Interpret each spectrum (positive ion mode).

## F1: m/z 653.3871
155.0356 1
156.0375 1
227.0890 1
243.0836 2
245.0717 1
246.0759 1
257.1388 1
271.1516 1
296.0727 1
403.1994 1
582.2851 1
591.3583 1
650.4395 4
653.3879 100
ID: No confident match or formula. Observed at 556 s.

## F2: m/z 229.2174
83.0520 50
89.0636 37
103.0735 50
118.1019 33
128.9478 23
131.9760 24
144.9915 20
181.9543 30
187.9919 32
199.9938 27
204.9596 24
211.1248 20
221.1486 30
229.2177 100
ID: Tentative composition C14H29O2+. This scan alone may not settle the call. Much of the strong signal is not assigned to this ion. Observed at 595 s.

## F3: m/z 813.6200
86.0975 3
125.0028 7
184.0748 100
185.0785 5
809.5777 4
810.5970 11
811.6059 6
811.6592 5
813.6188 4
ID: [M+H]+ of PC 38:3, C46H86NO8P. The selected precursor is its M+1 isotope peak. Estimated probability 0.92. Observed at 595 s.

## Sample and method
Organism or sample type: Mus musculus
Acquired on: maXis 4G
Preparation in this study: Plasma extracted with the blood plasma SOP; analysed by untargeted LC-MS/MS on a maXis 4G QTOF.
Group: specific-pathogen-free mouse
Dataset: Nobel twin study blood plasma
Repository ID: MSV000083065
